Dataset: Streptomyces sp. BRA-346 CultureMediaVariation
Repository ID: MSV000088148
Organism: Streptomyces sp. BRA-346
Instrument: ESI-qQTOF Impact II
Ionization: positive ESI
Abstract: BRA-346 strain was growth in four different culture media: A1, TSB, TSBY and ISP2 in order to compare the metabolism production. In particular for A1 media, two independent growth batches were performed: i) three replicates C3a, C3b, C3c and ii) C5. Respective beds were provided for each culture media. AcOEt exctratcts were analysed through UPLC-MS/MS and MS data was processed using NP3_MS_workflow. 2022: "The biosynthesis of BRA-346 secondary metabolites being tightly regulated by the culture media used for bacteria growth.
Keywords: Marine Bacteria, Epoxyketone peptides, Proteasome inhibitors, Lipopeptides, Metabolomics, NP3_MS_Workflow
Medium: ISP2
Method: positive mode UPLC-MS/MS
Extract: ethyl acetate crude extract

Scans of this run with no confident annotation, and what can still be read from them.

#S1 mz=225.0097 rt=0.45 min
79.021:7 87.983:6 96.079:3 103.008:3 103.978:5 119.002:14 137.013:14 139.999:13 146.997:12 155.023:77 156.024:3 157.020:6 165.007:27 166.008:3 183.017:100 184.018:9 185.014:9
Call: Ion C7H10KN2O2S+, likely [M+K]+ of C7H10N2O2S; structure open.

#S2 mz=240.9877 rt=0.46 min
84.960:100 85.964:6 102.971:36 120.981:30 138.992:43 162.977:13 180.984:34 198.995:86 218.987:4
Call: Reads as inorganic or metal-containing ion. (p = 0.80)

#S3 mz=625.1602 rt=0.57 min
118.087:7 155.032:13[C5H8NaO4+] 205.075:4 229.032:8[C7H10NaO7+] 287.073:100[C10H16NaO8+] 288.079:7 419.117:90 420.126:8 437.124:8[C15H26NaO13+] 625.156:52[C22H34NaO19+ (precursor)]
Call: Ion C22H34NaO19+, likely [M+Na]+ of C22H34O19; structure open. Likely class: Organooxygen compounds. (p = 0.81).
Chance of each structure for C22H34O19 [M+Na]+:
Ribocitrin, O=C(O)CCC(CC(=O)O)(OC1OC(CO)C(OC2OC(CO)C(O)C2OC2OC(CO)C(O)C2O)C1O)C(=O)O, p=0.46
O=C(O)CCC(CC(=O)O)(OC1OC(CO)C(OC2OC(CO)C(O)C2O)C1OC1OC(CO)C(O)C1O)C(=O)O, p=0.18
not listed, p=0.36

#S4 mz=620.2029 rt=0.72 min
97.028:25[C5H5O2+] 109.030:4 115.039:18[C5H7O3+] 133.050:32[C5H9O4+] 134.054:3 143.033:9[C6H7O4+] 145.050:8[C6H9O4+] 157.049:3 169.048:3 171.029:13[C7H7O5+] 187.060:6[C8H11O5+] 189.040:23[C7H9O6+] 207.050:55[C7H11O7+] 208.057:3 211.060:4[C10H11O5+] 247.081:10[C10H15O7+] 265.091:100[C10H17O8+] 266.095:8
Call: Tentatively Ribocitrin, O=C(O)CCC(CC(=O)O)(OC1OC(CO)C(OC2OC(CO)C(O)C2OC2OC(CO)C(O)C2O)C1O)C(=O)O or a related isomer (C22H34O19, [M+NH4]+). Likely class: Organooxygen compounds. (p = 0.51).
Chance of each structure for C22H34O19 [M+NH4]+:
Ribocitrin, O=C(O)CCC(CC(=O)O)(OC1OC(CO)C(OC2OC(CO)C(O)C2OC2OC(CO)C(O)C2O)C1O)C(=O)O, p=0.43
O=C(O)CCC(CC(=O)O)(OC1OC(CO)C(OC2OC(CO)C(O)C2O)C1OC1OC(CO)C(O)C1O)C(=O)O, p=0.11
not listed, p=0.46

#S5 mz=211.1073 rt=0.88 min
80.050:3 94.066:3 105.045:4 106.065:4 124.076:3 134.060:36[C8H8NO+ (C2H7NO2 lost)] 140.070:5[C7H10NO2+ (C3H5NO lost)] 151.087:3 152.071:100[C8H10NO2+ (C2H5NO lost)] 153.074:5 211.107:10[C10H15N2O3+ (precursor)]
Call: [M+H]+ of C10H14N2O3; best candidate, uncertain: CC(=O)NCc1c(CO)cnc(C)c1O. Likely class: Pyridines and derivatives. (p = 0.64).
Chance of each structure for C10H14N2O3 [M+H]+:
CC(=O)NCc1c(CO)cnc(C)c1O, p=0.64
CC(=O)NCc1c(C)cc(C)n(O)c1=O, p=0.04
CC(=O)OCc1cnc(C)c(O)c1CN, p=0.04
not listed, p=0.28

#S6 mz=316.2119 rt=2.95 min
84.081:5[C5H10N+] 85.065:8[C5H9O+] 87.046:2 99.044:16[C5H7O2+] 102.091:3[C5H12NO+] 115.039:7[C5H7O3+] 159.065:11[C7H11O4+] 176.091:26[C7H14NO4+] 177.093:2 216.122:75[C10H18NO4+] 217.126:4 316.211:100[C16H30NO5+ (precursor)]
Call: [M+H]+ of C16H29NO5; best candidate, uncertain: COC(=O)CCC(=O)OCCN1C(C)(C)CC(O)CC1(C)C. (p = 0.65).
Chance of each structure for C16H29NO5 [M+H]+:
COC(=O)CCC(=O)OCCN1C(C)(C)CC(O)CC1(C)C, p=0.65
C=C(CC(=O)OC)OOCCN1C(C)(C)CC(O)CC1(C)C, p=0.06
COC(=O)CCC(=O)OCCN1C(C)(C)CCC(O)C1(C)C, p=0.03
not listed, p=0.26

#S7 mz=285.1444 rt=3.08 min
55.055:8[C4H7+] 83.049:62[C5H7O+] 84.053:7 94.065:4[C6H8N+] 96.081:4 98.062:2 111.055:27[C5H7N2O+] 111.092:4 112.058:4 122.059:2 139.086:23[C7H11N2O+] 167.081:95[C8H11N2O2+] 168.085:6 169.088:3 185.092:100[C8H13N2O3+] 186.093:3 209.093:6[C10H13N2O3+ (C3H8O2 lost)] 249.123:18[C13H17N2O3+ (2 H2O lost)]
Call: Ion C13H21N2O5+, likely [M+H]+ of C13H20N2O5; structure open. (p = 0.83)

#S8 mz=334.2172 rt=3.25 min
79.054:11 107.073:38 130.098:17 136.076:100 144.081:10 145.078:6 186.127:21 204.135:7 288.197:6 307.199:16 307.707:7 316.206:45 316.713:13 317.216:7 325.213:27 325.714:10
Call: Neutral losses: H2O to 316.206. Candidate ion formulas, none certain: C23H28NO+, score 0.96. If right, neutral C23H27NO, [M+H]+. Under C23H28NO+: fragments: 316.206 C23H26N+, 186.127 C13H16N+, 144.081 C10H10N+, 136.076 C8H10NO+, 79.054 C6H7+. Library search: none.

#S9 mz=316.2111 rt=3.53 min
79.021:15 79.054:3 81.069:7[C6H9+] 84.081:15[C5H10N+] 102.091:100[C5H12NO+] 103.095:2 115.039:3 123.117:16[C9H15+] 316.211:47[C16H30NO5+ (precursor)]
Call: Ion C16H30NO5+, likely [M+H]+ of C16H29NO5; structure open. Likely class: Fatty Acyls. (p = 0.89).
Chance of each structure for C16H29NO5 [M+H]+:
COC(=O)CCC(=O)OCCN1C(C)(C)CC(O)CC1(C)C, p=0.11
CC1(C)CC(OC(=O)CCCC(=O)O)CC(C)(C)N1CCO (in silico), p=0.03
COC(=O)CCC(=O)OC1CC(C)(C)N(CCO)C(C)(C)C1 (in silico), p=0.03
not listed, p=0.83

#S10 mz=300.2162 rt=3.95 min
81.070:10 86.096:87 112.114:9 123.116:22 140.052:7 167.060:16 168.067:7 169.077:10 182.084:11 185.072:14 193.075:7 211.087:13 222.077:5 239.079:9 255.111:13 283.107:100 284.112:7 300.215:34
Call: Ion formula C16H30NO4+; adduct and structure open. This scan alone may not settle the call. Some main peaks are unassigned, so the spectrum may be mixed.

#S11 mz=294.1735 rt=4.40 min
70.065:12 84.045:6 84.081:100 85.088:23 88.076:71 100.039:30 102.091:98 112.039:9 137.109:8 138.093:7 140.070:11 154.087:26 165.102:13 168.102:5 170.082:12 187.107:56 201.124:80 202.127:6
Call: Small ions: 88.076 C4H10NO+, 84.081 C5H10N+, 84.045 C4H6NO+, 70.065 C4H8N+. Possible markers: 84.081 (lysine or pipecolate immonium). No formula scored well. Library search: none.

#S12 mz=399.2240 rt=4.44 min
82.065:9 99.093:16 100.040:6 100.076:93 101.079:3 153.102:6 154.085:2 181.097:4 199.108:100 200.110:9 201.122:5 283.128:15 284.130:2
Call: Small ions: 100.040 C4H6NO2+, 99.093 C5H11N2+, 82.065 C5H8N+. Candidate ion formulas, none certain: C18H31N4O6+, score 0.13. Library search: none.

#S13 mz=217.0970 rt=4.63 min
72.045:6[C3H6NO+] 91.054:3 100.039:27[C4H6NO2+] 103.055:12[C8H7+] 118.065:65[C8H8N+ (C4H5NO2 lost)] 119.068:2 130.065:100[C9H8N+ indolylmethyl (quinolinium)] 131.068:6 140.049:3 156.069:5 157.076:43[C10H9N2+ (C2H4O2 lost)] 158.060:24[C10H8NO+ (C2H5NO lost)] 171.090:4 175.087:40[C10H11N2O+ (C2H2O lost)] 176.094:2 199.082:2
Call: [M+H]+ of C12H12N2O2, probably N-Acetyl-beta-oxotryptamine, CC(=O)NCC(=O)c1c[nH]c2ccccc12. Likely class: Indoles and derivatives. (p = 0.71).
Chance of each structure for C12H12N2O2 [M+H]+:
N-Acetyl-beta-oxotryptamine, CC(=O)NCC(=O)c1c[nH]c2ccccc12, p=0.71
N-[(1S)-1-(1H-indol-3-yl)-2-oxoethyl]acetamide, CC(=O)NC(C=O)c1c[nH]c2ccccc12, p=0.04
not listed, p=0.25

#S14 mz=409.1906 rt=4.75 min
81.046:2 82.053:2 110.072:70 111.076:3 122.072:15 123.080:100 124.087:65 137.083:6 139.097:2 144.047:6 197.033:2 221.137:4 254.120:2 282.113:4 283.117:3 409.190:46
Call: Small ions: 124.087 C6H10N3+. Candidate ion formulas, none certain: C19H29N4O4S+, score 0.10. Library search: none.

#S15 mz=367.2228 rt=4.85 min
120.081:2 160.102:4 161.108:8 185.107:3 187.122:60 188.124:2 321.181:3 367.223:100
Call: Candidate ion formulas, none certain: C19H31N2O5+, score 0.64. If right, neutral C19H30N2O5, [M+H]+. Under C19H31N2O5+: assigned ions: 321.181 C17H25N2O4+, 187.122 C12H15N2+, 185.107 C12H13N2+, 161.108 C10H13N2+. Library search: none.

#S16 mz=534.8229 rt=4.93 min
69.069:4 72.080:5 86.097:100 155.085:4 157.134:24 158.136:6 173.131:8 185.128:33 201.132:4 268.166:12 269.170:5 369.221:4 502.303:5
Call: Small ions: 157.134 C8H17N2O+, 86.097 C5H12N+. Possible markers: 86.097 (leucine or isoleucine immonium). No formula scored well. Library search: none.

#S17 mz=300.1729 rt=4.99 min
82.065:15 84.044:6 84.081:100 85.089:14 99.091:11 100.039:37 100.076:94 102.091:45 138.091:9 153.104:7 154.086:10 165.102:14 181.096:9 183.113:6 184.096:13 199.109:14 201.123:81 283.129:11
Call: Small ions: 100.039 C4H6NO2+, 99.091 C5H11N2+, 84.081 C5H10N+, 84.044 C4H6NO+, 82.065 C5H8N+. Possible markers: 84.081 (lysine or pipecolate immonium). No formula scored well. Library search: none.

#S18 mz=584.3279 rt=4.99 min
84.081:8[C5H10N+] 85.065:16[C5H9O+] 100.039:11[C4H6NO2+] 102.092:6[C5H12NO+] 138.091:5[C8H12NO+] 154.086:2 165.101:4[C9H13N2O+] 166.086:12[C9H12NO2+] 184.097:100[C9H14NO3+] 185.100:7 201.123:13[C9H17N2O3+] 283.129:9[C13H19N2O5+] 384.212:19[C18H30N3O6+] 385.215:3 401.239:21[C18H33N4O6+] 402.243:2 483.244:30[C22H35N4O8+] 484.248:5
Call: Ion C27H46N5O9+, likely [M+H]+ of C27H45N5O9; structure open. (p = 0.76)

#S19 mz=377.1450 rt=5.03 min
157.074:7 171.079:5 175.086:10[C10H11N2O+] 183.091:13[C12H11N2+] 184.095:5 186.102:40[C11H12N3+] 187.072:3 187.104:3 199.077:6[C13H11O2+] 214.096:6[C12H12N3O+] 244.095:15 257.103:100 258.106:7 282.089:3 317.117:4 360.121:11[C17H18N3O6+ (NH3 lost)] 361.128:3 377.145:14[C17H21N4O6+ (precursor)]
Call: [M+H]+ of C17H20N4O6; best candidate, uncertain: Riboflavin, Cc1cc2nc3c(=O)[nH]c(=O)nc-3n(CC(O)C(O)C(O)CO)c2cc1C. (p = 0.61).
Chance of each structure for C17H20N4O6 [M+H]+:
Riboflavin, Cc1cc2nc3c(=O)[nH]c(=O)nc-3n(CC(O)C(O)C(O)CO)c2cc1C, p=0.61
Cc1cc(CC(O)C(O)C(O)CO)c2nc3[nH]c(=O)[nH]c(=O)c3nc2c1C, p=0.08
not listed, p=0.31

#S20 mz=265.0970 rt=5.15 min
79.022:3 115.051:2 140.049:4[C10H6N+] 167.060:10[C11H7N2+ (C5H6O2 lost)] 185.073:2 205.076:14[C14H9N2+ (C2H4O2 lost)] 206.084:23[C14H10N2+•] 207.088:5 219.093:6[C15H11N2+ (CH2O2 lost)] 247.087:3[C16H11N2O+ (H2O lost)] 265.096:100[C16H13N2O2+ (precursor)]
Call: [M+H]+ of C16H12N2O2, probably Perlolyrine, OCc1ccc(-c2nccc3c2[nH]c2ccccc23)o1. (p = 0.77).
Chance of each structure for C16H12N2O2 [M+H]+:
Perlolyrine, OCc1ccc(-c2nccc3c2[nH]c2ccccc23)o1, p=0.77
[2-(9H-pyrido[3,4-b]indol-1-yl)furan-3-yl]methanol, OCc1ccoc1-c1nccc2c1[nH]c1ccccc12, p=0.03
not listed, p=0.20

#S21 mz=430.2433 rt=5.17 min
81.071:14[C6H9+] 82.074:2 84.081:12[C5H10N+ tetrahydropyridinium (piperidine type)] 87.043:2 99.044:20[C5H7O2+] 102.091:12[C5H12NO+] 115.039:25[C5H7O3+] 123.117:19[C9H15+] 133.048:2 159.065:28[C7H11O4+] 176.092:2 216.123:100[C10H18NO4+] 217.128:6 430.243:55[C21H36NO8+ (precursor)]
Call: [M+H]+ of C21H35NO8, probably COC(=O)CCC(=O)OCCN1C(C)(C)CC(OC(=O)CCC(=O)OC)CC1(C)C. Likely class: Carboxylic acids and derivatives. (p = 0.77).
Chance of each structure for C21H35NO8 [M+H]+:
COC(=O)CCC(=O)OCCN1C(C)(C)CC(OC(=O)CCC(=O)OC)CC1(C)C, p=0.77
not listed, p=0.23

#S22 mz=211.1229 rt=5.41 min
79.021:1 86.097:2 115.053:1[C9H7+ (C5H8N2 lost)] 129.058:1 140.048:2[C10H6N+ (C4H9N lost)] 154.065:21[C11H8N+ (C3H7N lost)] 155.072:5[C11H9N+•] 181.077:16[C12H9N2+ (C2H6 lost)] 182.084:30[C12H10N2+•] 183.088:2 211.123:100[C14H15N2+ (precursor)]
Call: [M+H]+ of C14H14N2; best candidate, uncertain: 1-propyl-9H-pyrido[3,4-b]indole, CCCc1nccc2c1[nH]c1ccccc12. (p = 0.67).
Chance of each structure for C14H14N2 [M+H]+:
1-propyl-9H-pyrido[3,4-b]indole, CCCc1nccc2c1[nH]c1ccccc12, p=0.67
not listed, p=0.33

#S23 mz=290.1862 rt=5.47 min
149.059:6 162.066:15[C8H8N3O+] 163.073:7 164.079:5 173.057:12 188.082:20[C10H10N3O+] 189.089:4 211.143:4[C11H19N2O2+ (C5H5N lost)] 272.176:100[C16H22N3O+ (H2O lost)] 273.180:10
Call: Best ion formula, uncertain: C16H24N3O2+. (p = 0.76)

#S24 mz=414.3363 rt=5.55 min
98.096:16[C6H12N+] 215.105:2 414.336:100[C27H44NO2+ (precursor)]
Call: Best ion formula, uncertain: C27H44NO2+. This scan alone may not settle the call. (p = 0.88).
Chance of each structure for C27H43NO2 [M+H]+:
Veralkamine, CC1CCC(C(C)C2(C)C3=CCC4C(CC=C5CC(O)CCC54C)C3CC2O)NC1, p=0.34
Ziebeimine, CC1CCC2C(C)C3=C(CN2C1)C1CC2C(CC(O)C4CC(O)CCC42C)C1CC3, p=0.15
CC1CCC2C(C)C3C(CC4C5CC=C6CC(O)CCC6(C)C5CCC43C)ON2C1, p=0.03
not listed, p=0.48

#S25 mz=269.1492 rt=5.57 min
56.050:4 57.070:18[C4H9+] 83.061:3 84.046:3 85.065:31[C5H9O+] 96.081:3 111.055:25[C5H7N2O+] 111.093:3 139.086:29[C7H11N2O+] 141.065:3 167.081:85[C8H11N2O2+] 168.085:3 185.092:100[C8H13N2O3+ (C5H8O lost)] 186.094:4
Call: Ion C13H21N2O4+, likely [M+H]+ of C13H20N2O4; structure open. Likely class: Carboxylic acids and derivatives. (p = 0.86)
